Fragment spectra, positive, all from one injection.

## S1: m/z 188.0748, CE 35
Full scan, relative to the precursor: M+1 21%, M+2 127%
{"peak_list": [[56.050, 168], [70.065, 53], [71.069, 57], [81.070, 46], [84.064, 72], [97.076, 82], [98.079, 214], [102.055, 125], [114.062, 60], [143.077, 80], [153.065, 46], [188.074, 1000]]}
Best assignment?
Fragments with one fitting formula: 102.055 C4H8NO2+, 81.070 C6H9+, 70.065 C4H8N+, 56.050 C3H6N+. Commonly read as 70.065 (proline immonium), though other structures fit. Retention time: 563 s.

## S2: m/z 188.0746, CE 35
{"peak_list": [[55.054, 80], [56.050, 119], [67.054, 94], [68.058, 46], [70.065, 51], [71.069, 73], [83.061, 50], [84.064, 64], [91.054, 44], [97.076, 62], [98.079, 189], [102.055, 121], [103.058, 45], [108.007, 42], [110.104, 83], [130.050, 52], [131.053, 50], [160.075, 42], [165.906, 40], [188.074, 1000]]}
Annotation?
Fragments with one fitting formula: 102.055 C4H8NO2+, 70.065 C4H8N+, 67.054 C5H7+, 56.050 C3H6N+, 55.054 C4H7+. Commonly read as 70.065 (proline immonium), though other structures fit. Retention time: 560 s.

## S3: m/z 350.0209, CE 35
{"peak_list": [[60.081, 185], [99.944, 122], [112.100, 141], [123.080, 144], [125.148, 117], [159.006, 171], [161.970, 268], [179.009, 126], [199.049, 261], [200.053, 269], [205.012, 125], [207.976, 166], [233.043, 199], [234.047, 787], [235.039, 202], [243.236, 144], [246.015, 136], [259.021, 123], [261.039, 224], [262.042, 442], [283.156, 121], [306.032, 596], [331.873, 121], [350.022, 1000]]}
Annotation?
Mass differences fit CO2 to 306.032. Fragments with one fitting formula: 123.080 C8H11O+, 60.081 C3H10N+. Retention time: 560 s.

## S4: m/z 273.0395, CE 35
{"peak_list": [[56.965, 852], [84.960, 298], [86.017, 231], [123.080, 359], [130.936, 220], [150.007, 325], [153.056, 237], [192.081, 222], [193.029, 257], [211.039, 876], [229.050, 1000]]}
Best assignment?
Mass differences fit CO2 to 229.050. Retention time: 561 s.

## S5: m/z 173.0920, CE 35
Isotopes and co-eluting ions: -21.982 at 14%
{"peak_list": [[55.054, 176, "C4H7+ (loss of C3H6N2O3)"], [56.050, 207, "C3H6N+ (loss of C4H7NO3)"], [58.065, 120, "C3H8N+ (loss of C4H5NO3)"], [67.054, 779, "C5H7+ (loss of C2H6N2O3)"], [71.049, 102, "C4H7O+ (loss of C3H6N2O2)"], [81.070, 142, "C6H9+ (loss of CH4N2O3)"], [81.938, 130], [82.946, 76], [84.068, 77], [86.060, 85, "C4H8NO+ (loss of C3H5NO2)"], [95.085, 228], [97.076, 132, "C5H9N2+ (loss of C2H4O3)"], [98.084, 91], [99.003, 94], [102.055, 150, "C4H8NO2+ (loss of C3H5NO)"], [109.101, 337], [110.941, 88], [111.024, 113], [113.019, 125], [113.060, 88, "C6H9O2+ (loss of CH4N2O)"], [113.096, 83], [127.050, 86, "C5H7N2O2+ (loss of C2H6O)"], [129.066, 699, "C5H9N2O2+ (loss of C2H4O)"], [143.081, 550, "C6H11N2O2+ (loss of CH2O)"], [145.097, 157, "C6H13N2O2+ (loss of CO)"], [173.092, 1000, "C7H13N2O3+ precursor"]]}
Identity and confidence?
Ion formula probably C7H13N2O3+. Retention time: 559 s.

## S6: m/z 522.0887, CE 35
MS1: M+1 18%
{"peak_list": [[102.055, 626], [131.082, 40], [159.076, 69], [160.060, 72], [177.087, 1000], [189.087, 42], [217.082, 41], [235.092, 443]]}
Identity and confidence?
Ranked ion formulas (unconfirmed): C14H26N3O14P2+, score 0.63. The first would be C14H25N3O14P2 as [M+H]+. Under C14H26N3O14P2+: fragment formulas: 235.092 C8H15N2O6+, 217.082 C8H13N2O5+, 189.087 C7H13N2O4+, 177.087 C6H13N2O4+, 160.060 C6H10NO4+, 159.076 C6H11N2O3+, 131.082 C5H11N2O2+, 102.055 C4H8NO2+. Retention time: 562 s.

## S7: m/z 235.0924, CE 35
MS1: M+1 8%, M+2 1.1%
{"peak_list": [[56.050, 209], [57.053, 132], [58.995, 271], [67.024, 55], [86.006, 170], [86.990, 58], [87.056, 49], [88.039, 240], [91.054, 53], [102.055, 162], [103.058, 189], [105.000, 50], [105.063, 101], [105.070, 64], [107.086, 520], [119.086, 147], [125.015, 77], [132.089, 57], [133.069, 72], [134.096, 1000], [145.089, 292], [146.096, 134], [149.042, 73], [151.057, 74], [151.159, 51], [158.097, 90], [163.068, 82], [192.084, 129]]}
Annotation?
Composition C8H15N2O6+; not identified further. This scan alone may not settle the call. Some main peaks are unassigned, so the spectrum may be mixed. Retention time: 560 s.

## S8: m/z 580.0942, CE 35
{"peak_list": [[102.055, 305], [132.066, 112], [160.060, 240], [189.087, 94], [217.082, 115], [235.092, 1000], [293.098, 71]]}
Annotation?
Fragments with one fitting formula: 160.060 C6H10NO4+, 132.066 C5H10NO3+, 102.055 C4H8NO2+. Ranked ion formulas (unconfirmed): C16H28N3O16P2+, score 0.49. Retention time: 563 s.

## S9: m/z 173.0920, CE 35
{"peak_list": [[56.050, 137, "C3H6N+ (loss of C4H7NO3)"], [58.065, 89, "C3H8N+ (loss of C4H5NO3)"], [64.935, 167], [67.054, 275, "C5H7+ (loss of C2H6N2O3)"], [69.070, 93, "C5H9+ (loss of C2H4N2O3)"], [81.070, 111, "C6H9+ (loss of CH4N2O3)"], [81.938, 168], [82.946, 123], [86.060, 88, "C4H8NO+ (loss of C3H5NO2)"], [93.036, 80], [95.086, 143], [97.076, 162, "C5H9N2+ (loss of C2H4O3)"], [98.084, 133], [102.055, 164, "C4H8NO2+ (loss of C3H5NO)"], [104.952, 83], [109.101, 76], [110.941, 150], [112.012, 78], [112.956, 122], [113.019, 141], [129.066, 738, "C5H9N2O2+ (loss of C2H4O)"], [135.917, 74], [143.081, 456, "C6H11N2O2+ (loss of CH2O)"], [151.093, 77], [159.013, 100], [173.092, 1000, "C7H13N2O3+ precursor"]]}
Best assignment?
Ion formula probably C7H13N2O3+. Retention time: 562 s.

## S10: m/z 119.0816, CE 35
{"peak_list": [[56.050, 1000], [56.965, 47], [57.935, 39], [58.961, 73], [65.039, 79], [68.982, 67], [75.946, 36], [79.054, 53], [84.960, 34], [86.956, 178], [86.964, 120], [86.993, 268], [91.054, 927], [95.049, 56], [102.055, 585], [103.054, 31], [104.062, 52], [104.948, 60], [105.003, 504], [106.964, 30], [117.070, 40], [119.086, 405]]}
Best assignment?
C4H11N2O2+; most likely C4H10N2O2 as [M+H]+. No structure assigned. The spectrum may be mixed. Retention time: 564 s.

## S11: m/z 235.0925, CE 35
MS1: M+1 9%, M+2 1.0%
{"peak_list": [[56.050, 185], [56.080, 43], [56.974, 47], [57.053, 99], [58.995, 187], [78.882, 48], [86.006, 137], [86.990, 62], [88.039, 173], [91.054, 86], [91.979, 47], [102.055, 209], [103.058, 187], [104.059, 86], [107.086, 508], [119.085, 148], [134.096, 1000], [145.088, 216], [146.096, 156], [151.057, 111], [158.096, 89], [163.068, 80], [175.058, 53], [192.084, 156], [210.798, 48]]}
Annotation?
Composition C8H15N2O6+; not identified further. This scan alone may not settle the call. Some main peaks are unassigned, so the spectrum may be mixed. Retention time: 563 s.

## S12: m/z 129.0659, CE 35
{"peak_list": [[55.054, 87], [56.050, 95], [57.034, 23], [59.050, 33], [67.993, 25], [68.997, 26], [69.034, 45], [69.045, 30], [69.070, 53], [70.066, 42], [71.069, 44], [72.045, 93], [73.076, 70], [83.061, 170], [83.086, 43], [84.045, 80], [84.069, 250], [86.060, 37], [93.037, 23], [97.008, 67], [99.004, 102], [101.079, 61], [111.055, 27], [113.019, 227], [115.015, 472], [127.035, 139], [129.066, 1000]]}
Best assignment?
Composition C5H9N2O2+; not identified further. The spectrum may be mixed. Retention time: 562 s.

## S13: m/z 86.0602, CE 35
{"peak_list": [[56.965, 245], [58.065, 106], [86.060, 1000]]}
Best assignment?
Composition C4H8NO+; not identified further. May be an in-source fragment. The spectrum may be mixed. Retention time: 559 s.

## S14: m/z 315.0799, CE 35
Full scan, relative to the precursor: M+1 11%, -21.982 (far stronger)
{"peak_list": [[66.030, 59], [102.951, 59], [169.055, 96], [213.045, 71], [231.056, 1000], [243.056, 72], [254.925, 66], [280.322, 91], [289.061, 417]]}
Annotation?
Composition C10H16N2NaO8+; not identified further. This scan alone may not settle the call. Some main peaks are unassigned, so the spectrum may be mixed. Retention time: 562 s.

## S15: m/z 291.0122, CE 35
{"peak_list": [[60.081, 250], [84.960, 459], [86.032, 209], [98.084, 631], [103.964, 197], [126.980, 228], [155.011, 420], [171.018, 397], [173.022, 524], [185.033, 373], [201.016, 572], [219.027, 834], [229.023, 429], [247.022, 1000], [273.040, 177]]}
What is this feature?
Mass differences fit CO2 to 247.022. Fragments with one fitting formula: 60.081 C3H10N+. Retention time: 560 s.

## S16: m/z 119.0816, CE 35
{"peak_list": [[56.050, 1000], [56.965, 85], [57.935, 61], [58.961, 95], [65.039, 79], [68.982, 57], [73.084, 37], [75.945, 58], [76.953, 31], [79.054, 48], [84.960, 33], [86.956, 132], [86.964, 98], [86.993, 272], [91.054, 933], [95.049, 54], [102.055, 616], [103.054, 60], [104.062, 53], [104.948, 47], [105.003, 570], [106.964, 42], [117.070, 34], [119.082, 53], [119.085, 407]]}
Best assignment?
C4H11N2O2+; most likely C4H10N2O2 as [M+H]+. No structure assigned. The spectrum may be mixed. Retention time: 561 s.

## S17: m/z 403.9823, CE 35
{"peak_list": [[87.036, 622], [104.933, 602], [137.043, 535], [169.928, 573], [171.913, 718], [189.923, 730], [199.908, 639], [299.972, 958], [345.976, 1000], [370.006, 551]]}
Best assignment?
Reads as inorganic or metal-containing ion. Retention time: 562 s.

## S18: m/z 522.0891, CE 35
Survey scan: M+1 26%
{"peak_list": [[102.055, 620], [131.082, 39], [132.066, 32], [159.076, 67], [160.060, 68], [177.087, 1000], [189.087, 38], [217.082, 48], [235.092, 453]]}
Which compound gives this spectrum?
Fragments with one fitting formula: 160.060 C6H10NO4+, 159.076 C6H11N2O3+, 102.055 C4H8NO2+. Ranked ion formulas (unconfirmed): C14H26N3O14P2+, score 0.48. Retention time: 559 s.

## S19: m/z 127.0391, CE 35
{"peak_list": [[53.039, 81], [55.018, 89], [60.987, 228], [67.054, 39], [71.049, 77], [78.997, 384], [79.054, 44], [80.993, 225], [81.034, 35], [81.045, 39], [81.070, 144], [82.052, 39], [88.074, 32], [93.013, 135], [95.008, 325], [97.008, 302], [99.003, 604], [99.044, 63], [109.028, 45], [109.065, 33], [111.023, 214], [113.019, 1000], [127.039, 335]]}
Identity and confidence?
Ion formula probably C6H7O3+. Some main peaks are unassigned, so the spectrum may be mixed. The spectrum may be mixed. Retention time: 560 s.

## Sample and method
Instrument: Thermo Orbitrap ID-X tribrid
Run details: run type: pooled QC; material: Blood (plasma); chromatography: Reversed phase; Thermo Accucore C18 (100 2.1mm, 2.6um)
Study: Metabolomics of COVID patients
